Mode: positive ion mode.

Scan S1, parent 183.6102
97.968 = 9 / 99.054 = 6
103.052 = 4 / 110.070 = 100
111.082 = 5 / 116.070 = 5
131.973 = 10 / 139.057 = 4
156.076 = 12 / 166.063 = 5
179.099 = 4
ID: Formula: undetermined. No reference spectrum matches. It comes off at 78 s.

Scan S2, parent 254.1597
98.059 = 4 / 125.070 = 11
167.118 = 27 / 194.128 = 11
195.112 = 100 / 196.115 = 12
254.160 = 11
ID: [M+H]+ of C11H19N5O2; a weak lead is Verpacamide A, NC(N)=NCCCC1NC(=O)C2CCCN2C1=O or something close to it. It comes off at 80 s.
Annotated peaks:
  254.160 C11H20N5O2+ (precursor)
  195.112 C10H15N2O2+
  194.128 C10H16N3O+
  167.118 C9H15N2O+
  125.070 C6H9N2O+
Candidates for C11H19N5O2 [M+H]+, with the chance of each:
  Verpacamide A, NC(N)=NCCCC1NC(=O)C2CCCN2C1=O 0.59
  other 0.41

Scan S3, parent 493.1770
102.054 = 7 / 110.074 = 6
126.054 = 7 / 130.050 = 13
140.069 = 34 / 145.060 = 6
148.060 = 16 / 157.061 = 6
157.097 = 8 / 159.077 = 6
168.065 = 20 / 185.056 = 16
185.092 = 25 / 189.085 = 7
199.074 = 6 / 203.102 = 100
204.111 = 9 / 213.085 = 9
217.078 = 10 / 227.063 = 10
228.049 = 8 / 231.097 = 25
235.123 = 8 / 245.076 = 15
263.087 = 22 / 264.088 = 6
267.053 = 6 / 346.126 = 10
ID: Ion C18H29N4O12+, likely [M+H]+ of C18H28N4O12; structure open. It comes off at 84 s.
Annotated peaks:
  263.087 C9H15N2O7+
  245.076 C9H13N2O6+
  235.123 C16H15N2+
  231.097 C9H15N2O5+
  228.049 C9H10NO6+
  213.085 C9H13N2O4+
  204.111 C11H14N3O+
  203.102 C8H15N2O4+
  199.074 C13H11O2+
  189.085 C7H13N2O4+
  185.092 C8H13N2O3+
  185.056 C7H9N2O4+
  168.065 C8H10NO3+
  159.077 C6H11N2O3+
  157.097 C7H13N2O2+
  157.061 C6H9N2O3+
  148.060 C5H10NO4+
  145.060 C5H9N2O3+
  140.069 C7H10NO2+
  130.050 C5H8NO3+
  126.054 C6H8NO2+
  102.054 C4H8NO2+
Candidates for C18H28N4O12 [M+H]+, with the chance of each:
  CC(O)C(N)C(=O)NC(CCC(=O)O)C(=O)NC(CC(=O)O)C(=O)NC(CCC(=O)O)C(=O)O (in silico) 0.12
  other 0.88

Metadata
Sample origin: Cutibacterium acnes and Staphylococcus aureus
Acquired on: maXis
Setting: anaerobic culture
Material: culture supernatant XAD16 extract
Method: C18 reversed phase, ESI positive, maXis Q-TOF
Strain: KPA171202 and JE2
Medium: BHI liquid medium
Treatment: coculture
Dataset: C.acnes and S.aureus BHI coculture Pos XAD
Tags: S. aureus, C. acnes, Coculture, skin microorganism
